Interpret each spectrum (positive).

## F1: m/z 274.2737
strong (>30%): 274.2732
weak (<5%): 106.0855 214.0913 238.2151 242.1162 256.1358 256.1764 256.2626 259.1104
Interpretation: Composition C16H36NO2+; not identified further. RT 443 s.

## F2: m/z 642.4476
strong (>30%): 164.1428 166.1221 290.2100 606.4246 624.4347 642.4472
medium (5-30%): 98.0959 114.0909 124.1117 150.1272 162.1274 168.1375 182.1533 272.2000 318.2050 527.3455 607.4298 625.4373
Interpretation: Likely formula C37H59N3O6 ([M+H]+, ion C37H60N3O6+). RT 454 s.
Assigned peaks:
642.4472 = precursor
624.4347 = C37H58N3O5+ (H2O lost)
606.4246 = C37H56N3O4+ (2 H2O lost)
527.3455 = C31H47N2O5+
318.2050 = C19H28NO3+
290.2100 = C18H28NO2+
272.2000 = C18H26NO+
182.1533 = C11H20NO+
168.1375 = C10H18NO+
166.1221 = C10H16NO+
164.1428 = C11H18N+
162.1274 = C11H16N+
150.1272 = C10H16N+
124.1117 = C8H14N+
114.0909 = C6H12NO+
98.0959 = C6H12N+

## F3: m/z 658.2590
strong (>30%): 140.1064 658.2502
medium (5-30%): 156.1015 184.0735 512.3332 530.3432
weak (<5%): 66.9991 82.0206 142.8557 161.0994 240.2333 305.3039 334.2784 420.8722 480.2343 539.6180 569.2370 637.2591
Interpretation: Small ions: 156.1015 C8H14NO2+, 140.1064 C8H14NO+. RT 447 s.

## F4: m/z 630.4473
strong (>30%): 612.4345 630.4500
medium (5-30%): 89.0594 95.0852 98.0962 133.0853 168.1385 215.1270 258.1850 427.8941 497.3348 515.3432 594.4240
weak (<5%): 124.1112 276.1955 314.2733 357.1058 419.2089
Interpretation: Mass differences fit H2O to 612.4345, 2 H2O to 594.4240. Small ions: 133.0853 C6H13O3+, 124.1112 C8H14N+, 98.0962 C6H12N+, 95.0852 C7H11+, 89.0594 C4H9O2+. Often a marker: 133.0853 (polyethylene glycol unit); isomers are possible. RT 451 s.

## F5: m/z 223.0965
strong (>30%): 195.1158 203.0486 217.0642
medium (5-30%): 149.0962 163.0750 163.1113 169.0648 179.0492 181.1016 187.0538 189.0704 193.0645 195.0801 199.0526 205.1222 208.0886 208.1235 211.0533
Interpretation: Composition C12H15O4+; not identified further. A better scan would help confirm this. RT 467 s.

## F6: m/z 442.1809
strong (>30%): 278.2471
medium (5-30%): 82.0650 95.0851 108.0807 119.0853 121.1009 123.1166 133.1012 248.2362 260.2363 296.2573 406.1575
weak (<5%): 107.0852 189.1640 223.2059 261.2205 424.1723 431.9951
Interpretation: Tentative formulas, best first: C21H33NO5PS+ (score 0.12, explains 75%). Mass differences fit 2 H2O to 406.1575. Small ions: 123.1166 C9H15+, 121.1009 C9H13+, 119.0853 C9H11+, 108.0807 C7H10N+, 95.0851 C7H11+, 82.0650 C5H8N+. RT 462 s.

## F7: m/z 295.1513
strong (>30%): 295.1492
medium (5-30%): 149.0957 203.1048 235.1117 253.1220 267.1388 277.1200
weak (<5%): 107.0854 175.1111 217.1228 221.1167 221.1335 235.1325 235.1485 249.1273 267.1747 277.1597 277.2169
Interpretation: Tentative composition C14H24NaO5+. The call may need more than this one scan. RT 479 s.

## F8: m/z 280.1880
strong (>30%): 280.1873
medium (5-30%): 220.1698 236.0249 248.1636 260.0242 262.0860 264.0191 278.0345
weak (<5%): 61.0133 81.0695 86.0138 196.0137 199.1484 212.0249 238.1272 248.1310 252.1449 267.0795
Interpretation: Tentative composition C14H27NNaO3+. Another ion of the same compound would help confirm this. RT 479 s.

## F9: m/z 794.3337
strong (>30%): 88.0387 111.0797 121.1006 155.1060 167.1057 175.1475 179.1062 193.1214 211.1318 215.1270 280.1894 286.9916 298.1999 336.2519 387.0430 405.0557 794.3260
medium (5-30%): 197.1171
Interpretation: Small ions: 155.1060 C9H15O2+, 121.1006 C9H13+, 111.0797 C7H11O+, 88.0387 C3H6NO2+. RT 462 s.

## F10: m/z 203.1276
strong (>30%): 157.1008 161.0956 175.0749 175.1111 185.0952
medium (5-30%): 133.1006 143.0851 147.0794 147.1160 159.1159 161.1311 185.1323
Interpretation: Tentative composition C10H19O4+. May be an in-source fragment. RT 484 s.

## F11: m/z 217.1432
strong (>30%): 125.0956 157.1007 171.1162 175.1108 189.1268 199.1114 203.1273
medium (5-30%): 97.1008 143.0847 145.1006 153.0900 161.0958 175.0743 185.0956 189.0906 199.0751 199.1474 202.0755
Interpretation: Likely formula C11H20O4 ([M+H]+, ion C11H21O4+). RT 484 s.

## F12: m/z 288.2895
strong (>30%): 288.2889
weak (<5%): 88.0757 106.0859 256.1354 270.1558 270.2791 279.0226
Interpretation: Composition C17H38NO2+; not identified further. RT 476 s.

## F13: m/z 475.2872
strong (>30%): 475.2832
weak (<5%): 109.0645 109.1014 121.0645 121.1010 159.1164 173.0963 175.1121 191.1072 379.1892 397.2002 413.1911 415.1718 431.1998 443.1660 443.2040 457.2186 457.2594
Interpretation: Likely formula C22H44O9 ([M+Na]+, ion C22H44NaO9+). Another ion of the same compound would help confirm this. RT 446 s.
Assigned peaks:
475.2832 = precursor
173.0963 = C12H13O+
159.1164 = C12H15+
121.1010 = C9H13+
121.0645 = C8H9O+
109.1014 = C8H13+
109.0645 = C7H9O+

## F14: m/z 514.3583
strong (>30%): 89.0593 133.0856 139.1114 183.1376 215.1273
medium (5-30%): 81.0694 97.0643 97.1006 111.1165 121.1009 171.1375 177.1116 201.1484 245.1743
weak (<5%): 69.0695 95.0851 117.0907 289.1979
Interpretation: Tentative composition C24H52NO10+. RT 449 s.
Assigned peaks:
245.1743 = C13H25O4+
215.1273 = C11H19O4+
201.1484 = C11H21O3+
183.1376 = C11H19O2+
177.1116 = C8H17O4+
171.1375 = C10H19O2+
139.1114 = C9H15O+
133.0856 = C6H13O3+
121.1009 = C9H13+
111.1165 = C8H15+
97.1006 = C7H13+
97.0643 = C6H9O+
89.0593 = C4H9O2+
81.0694 = C6H9+
69.0695 = C5H9+

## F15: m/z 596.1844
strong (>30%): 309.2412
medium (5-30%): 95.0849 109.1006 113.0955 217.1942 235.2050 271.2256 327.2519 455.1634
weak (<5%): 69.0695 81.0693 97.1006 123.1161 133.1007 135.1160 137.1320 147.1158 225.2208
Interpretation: Tentative formulas, best first: C22H35N3O14P+ (score 0.08, explains 100%). Mass differences fit C2H8NO4P to 455.1634. Small ions: 113.0955 C7H13O+, 109.1006 C8H13+, 95.0849 C7H11+. RT 472 s.

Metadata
Source given for the study: environmental samples
Mass spectrometer: LTQ Orbitrap Elite
Preparation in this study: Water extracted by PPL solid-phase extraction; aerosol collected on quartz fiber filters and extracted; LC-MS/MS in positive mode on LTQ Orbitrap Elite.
Setting: pier ocean water
Material: seawater or river water
Method: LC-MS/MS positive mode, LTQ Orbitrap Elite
Latitude and longitude as deposited: 32.87 N, 117.26 W
Extract: PPL solid-phase extraction
Dataset: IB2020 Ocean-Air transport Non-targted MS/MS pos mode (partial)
